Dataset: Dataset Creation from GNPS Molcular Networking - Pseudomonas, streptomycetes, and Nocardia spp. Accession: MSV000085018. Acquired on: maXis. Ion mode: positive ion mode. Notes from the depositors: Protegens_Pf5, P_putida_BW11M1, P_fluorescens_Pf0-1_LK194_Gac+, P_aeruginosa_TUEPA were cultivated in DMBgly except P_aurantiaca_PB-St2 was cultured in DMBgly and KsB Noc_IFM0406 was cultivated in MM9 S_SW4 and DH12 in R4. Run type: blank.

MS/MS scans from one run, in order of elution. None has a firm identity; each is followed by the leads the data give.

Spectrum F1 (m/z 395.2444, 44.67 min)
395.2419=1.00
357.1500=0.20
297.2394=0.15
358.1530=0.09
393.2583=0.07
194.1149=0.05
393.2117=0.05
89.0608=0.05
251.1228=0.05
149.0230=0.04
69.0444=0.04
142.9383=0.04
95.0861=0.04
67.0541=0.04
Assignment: By mass alone: 95.0861 C7H11+, 89.0608 C4H9O2+, 69.0444 C3H5N2+, 67.0541 C5H7+. Often a marker: 89.0608 (polyethylene glycol unit); isomers are possible. No confident formula. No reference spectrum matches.

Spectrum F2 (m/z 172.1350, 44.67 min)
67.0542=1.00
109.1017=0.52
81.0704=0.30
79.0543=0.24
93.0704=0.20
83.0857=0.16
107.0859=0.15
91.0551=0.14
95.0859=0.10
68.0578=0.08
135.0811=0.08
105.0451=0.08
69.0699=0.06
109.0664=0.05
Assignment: By mass alone: 109.1017 C8H13+, 95.0859 C7H11+, 83.0857 C6H11+, 81.0704 C6H9+, 67.0542 C5H7+. No confident formula. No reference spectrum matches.

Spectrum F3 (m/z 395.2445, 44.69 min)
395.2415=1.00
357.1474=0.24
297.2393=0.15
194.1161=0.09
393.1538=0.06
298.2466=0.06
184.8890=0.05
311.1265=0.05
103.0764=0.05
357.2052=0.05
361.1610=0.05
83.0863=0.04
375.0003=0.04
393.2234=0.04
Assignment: By mass alone: 103.0764 C5H11O2+, 83.0863 C6H11+. No confident formula. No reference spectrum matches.

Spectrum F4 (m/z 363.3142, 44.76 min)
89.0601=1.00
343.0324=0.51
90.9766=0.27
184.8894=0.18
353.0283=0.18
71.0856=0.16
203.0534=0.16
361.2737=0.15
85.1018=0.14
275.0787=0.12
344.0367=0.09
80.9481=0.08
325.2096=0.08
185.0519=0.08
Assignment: By mass alone: 89.0601 C4H9O2+, 85.1018 C6H13+, 71.0856 C5H11+. Often a marker: 89.0601 (polyethylene glycol unit); isomers are possible. No confident formula. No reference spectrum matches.

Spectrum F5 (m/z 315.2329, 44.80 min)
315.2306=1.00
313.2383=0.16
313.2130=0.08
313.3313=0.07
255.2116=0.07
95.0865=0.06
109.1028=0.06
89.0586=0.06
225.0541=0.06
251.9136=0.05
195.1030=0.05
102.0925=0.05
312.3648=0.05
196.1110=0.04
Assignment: Precursor loses C2H4O2 to 255.2116. Ion formula probably C21H31O2+. This spectrum alone may not be enough to confirm it.

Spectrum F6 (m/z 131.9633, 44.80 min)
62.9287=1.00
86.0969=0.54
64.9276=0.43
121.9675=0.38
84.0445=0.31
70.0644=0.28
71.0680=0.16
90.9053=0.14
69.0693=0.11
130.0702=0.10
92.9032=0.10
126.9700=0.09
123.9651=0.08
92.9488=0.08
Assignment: Likely inorganic or metal-containing ion.

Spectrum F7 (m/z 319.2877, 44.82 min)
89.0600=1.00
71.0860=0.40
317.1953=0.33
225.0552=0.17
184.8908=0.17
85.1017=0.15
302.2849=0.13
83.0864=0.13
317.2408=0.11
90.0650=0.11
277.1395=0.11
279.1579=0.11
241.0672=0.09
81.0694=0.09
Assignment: By mass alone: 89.0600 C4H9O2+, 85.1017 C6H13+, 83.0864 C6H11+, 81.0694 C6H9+, 71.0860 C5H11+. Often a marker: 89.0600 (polyethylene glycol unit); isomers are possible. No confident formula. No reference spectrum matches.

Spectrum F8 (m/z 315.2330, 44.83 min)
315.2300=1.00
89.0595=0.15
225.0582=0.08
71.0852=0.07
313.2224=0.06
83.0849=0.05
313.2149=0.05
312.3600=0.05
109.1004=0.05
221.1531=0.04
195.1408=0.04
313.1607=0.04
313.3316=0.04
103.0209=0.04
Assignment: By mass alone: 89.0595 C4H9O2+, 83.0849 C6H11+, 71.0852 C5H11+. Often a marker: 89.0595 (polyethylene glycol unit); isomers are possible. No confident formula. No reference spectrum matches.

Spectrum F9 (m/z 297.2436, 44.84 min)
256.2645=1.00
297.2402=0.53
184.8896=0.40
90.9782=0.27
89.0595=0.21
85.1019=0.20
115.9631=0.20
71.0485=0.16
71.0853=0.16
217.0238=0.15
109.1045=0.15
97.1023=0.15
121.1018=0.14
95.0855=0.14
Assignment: By mass alone: 121.1018 C9H13+, 97.1023 C7H13+, 89.0595 C4H9O2+, 85.1019 C6H13+, 71.0853 C5H11+. Often a marker: 89.0595 (polyethylene glycol unit); isomers are possible. No confident formula. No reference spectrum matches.

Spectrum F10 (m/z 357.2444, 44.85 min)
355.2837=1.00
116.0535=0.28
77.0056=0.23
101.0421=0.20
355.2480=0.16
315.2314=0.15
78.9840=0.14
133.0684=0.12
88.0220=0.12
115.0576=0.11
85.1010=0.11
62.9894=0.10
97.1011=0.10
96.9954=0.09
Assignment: By mass alone: 97.1011 C7H13+, 85.1010 C6H13+. No confident formula. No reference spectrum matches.

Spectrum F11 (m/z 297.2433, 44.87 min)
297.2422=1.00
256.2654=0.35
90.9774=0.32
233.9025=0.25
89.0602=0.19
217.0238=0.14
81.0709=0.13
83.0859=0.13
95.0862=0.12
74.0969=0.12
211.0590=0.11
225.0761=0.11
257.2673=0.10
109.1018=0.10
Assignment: By mass alone: 95.0862 C7H11+, 89.0602 C4H9O2+, 83.0859 C6H11+, 81.0709 C6H9+, 74.0969 C4H12N+. Often a marker: 89.0602 (polyethylene glycol unit); isomers are possible. No confident formula. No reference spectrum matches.

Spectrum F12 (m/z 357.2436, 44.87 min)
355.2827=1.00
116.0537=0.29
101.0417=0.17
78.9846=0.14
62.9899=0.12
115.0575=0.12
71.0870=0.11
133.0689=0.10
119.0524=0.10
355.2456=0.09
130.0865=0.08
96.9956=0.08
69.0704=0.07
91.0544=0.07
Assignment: By mass alone: 91.0544 C7H7+, 69.0704 C5H9+. No confident formula. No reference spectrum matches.

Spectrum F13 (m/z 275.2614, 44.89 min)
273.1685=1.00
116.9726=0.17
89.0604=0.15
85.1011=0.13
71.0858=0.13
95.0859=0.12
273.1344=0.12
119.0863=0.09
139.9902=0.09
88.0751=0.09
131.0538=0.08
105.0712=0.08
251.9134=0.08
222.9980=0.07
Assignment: By mass alone: 71.0858 C5H11+. No confident formula. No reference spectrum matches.

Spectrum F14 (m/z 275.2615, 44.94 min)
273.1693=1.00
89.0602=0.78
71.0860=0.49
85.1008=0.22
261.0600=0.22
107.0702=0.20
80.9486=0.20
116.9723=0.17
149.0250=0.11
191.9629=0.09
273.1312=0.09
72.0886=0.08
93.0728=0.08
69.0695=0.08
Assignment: By mass alone: 71.0860 C5H11+, 69.0695 C5H9+. No confident formula. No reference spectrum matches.

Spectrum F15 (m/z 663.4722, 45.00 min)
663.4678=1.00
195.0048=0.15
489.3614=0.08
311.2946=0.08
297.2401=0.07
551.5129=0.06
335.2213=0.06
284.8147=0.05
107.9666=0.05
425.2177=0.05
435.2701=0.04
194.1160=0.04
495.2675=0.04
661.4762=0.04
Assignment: No confident formula. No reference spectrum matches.

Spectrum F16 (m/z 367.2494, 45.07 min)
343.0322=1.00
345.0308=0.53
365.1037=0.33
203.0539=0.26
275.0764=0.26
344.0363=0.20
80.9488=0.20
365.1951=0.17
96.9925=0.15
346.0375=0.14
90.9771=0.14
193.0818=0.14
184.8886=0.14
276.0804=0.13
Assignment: No confident formula. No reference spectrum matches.

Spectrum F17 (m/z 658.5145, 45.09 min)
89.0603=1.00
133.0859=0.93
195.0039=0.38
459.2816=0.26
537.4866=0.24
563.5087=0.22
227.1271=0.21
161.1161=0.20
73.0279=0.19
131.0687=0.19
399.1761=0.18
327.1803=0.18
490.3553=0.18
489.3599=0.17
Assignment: By mass alone: 89.0603 C4H9O2+, 73.0279 C3H5O2+. Often a marker: 89.0603 (polyethylene glycol unit); isomers are possible. No confident formula. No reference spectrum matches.

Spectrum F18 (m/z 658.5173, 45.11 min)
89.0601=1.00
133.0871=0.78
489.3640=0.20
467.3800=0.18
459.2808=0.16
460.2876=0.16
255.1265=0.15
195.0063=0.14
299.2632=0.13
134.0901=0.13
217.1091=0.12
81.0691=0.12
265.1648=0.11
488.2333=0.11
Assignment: By mass alone: 133.0871 C6H13O3+, 89.0601 C4H9O2+. Often a marker: 133.0871 (polyethylene glycol unit), 89.0601 (polyethylene glycol unit); isomers are possible. No confident formula. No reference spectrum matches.

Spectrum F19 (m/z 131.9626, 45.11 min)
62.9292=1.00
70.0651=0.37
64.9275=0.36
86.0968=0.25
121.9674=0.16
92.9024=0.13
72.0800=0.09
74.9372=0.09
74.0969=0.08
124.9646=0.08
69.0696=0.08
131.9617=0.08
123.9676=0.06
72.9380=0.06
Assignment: Likely inorganic or metal-containing ion.

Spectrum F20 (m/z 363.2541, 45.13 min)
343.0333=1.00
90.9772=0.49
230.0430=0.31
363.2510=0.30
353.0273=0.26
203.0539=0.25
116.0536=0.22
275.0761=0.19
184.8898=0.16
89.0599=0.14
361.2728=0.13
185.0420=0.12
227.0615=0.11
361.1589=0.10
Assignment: By mass alone: 89.0599 C4H9O2+. No confident formula. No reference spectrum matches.

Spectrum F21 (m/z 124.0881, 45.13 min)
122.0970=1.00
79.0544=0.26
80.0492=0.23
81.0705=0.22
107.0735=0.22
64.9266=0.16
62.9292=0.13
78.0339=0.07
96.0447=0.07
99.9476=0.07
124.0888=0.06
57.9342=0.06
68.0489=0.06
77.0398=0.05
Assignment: By mass alone: 81.0705 C6H9+, 80.0492 C5H6N+, 79.0544 C6H7+, 78.0339 C5H4N+, 68.0489 C4H6N+. No confident formula. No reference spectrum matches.

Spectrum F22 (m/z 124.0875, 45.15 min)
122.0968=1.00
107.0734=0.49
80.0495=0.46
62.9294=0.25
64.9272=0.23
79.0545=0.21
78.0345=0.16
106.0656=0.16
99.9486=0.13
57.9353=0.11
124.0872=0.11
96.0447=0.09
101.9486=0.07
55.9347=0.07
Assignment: Ion formula probably C6H10N3+. This spectrum alone may not be enough to confirm it. Some main peaks are unassigned, so the spectrum may be mixed.

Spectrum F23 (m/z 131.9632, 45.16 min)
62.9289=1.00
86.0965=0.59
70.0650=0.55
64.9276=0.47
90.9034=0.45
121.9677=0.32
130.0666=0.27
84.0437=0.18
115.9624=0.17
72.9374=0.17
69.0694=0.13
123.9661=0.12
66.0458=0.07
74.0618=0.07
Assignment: Likely inorganic or metal-containing ion.

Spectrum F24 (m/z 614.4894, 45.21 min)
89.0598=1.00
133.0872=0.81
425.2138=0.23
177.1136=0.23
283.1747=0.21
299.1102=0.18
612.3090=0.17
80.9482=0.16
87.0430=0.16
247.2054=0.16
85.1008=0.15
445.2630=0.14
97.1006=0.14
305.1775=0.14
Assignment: By mass alone: 133.0872 C6H13O3+, 97.1006 C7H13+, 89.0598 C4H9O2+, 85.1008 C6H13+. Often a marker: 133.0872 (polyethylene glycol unit), 89.0598 (polyethylene glycol unit); isomers are possible. No confident formula. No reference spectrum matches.

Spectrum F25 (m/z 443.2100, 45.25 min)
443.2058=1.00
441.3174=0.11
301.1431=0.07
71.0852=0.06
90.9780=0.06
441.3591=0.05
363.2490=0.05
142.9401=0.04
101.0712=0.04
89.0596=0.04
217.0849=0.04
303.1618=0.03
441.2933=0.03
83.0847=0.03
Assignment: By mass alone: 101.0712 C4H9N2O+, 89.0596 C4H9O2+, 83.0847 C6H11+, 71.0852 C5H11+. Often a marker: 89.0596 (polyethylene glycol unit); isomers are possible. No confident formula. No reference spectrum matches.

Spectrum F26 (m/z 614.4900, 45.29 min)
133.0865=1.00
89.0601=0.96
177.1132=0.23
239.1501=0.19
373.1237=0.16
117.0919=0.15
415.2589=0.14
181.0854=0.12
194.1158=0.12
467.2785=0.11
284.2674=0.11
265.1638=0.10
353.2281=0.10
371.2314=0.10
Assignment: By mass alone: 133.0865 C6H13O3+, 117.0919 C6H13O2+, 89.0601 C4H9O2+. Often a marker: 133.0865 (polyethylene glycol unit), 89.0601 (polyethylene glycol unit); isomers are possible. No confident formula. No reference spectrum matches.

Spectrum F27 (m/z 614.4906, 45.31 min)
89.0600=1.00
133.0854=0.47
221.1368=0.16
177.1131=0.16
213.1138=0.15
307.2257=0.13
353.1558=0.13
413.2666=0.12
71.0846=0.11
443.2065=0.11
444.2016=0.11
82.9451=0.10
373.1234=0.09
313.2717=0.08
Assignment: By mass alone: 89.0600 C4H9O2+, 71.0846 C5H11+. Often a marker: 89.0600 (polyethylene glycol unit); isomers are possible. No confident formula. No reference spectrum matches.

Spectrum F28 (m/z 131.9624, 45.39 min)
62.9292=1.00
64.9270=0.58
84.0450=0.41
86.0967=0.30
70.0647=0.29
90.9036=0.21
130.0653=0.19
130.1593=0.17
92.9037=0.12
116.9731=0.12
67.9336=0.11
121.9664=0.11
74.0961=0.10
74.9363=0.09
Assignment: Likely inorganic or metal-containing ion.

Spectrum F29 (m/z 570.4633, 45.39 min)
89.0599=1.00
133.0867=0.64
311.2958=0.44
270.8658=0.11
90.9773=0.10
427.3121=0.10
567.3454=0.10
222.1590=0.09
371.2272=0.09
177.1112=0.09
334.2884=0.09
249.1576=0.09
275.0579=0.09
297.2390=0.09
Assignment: By mass alone: 133.0867 C6H13O3+, 89.0599 C4H9O2+. Often a marker: 133.0867 (polyethylene glycol unit), 89.0599 (polyethylene glycol unit); isomers are possible. No confident formula. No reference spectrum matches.
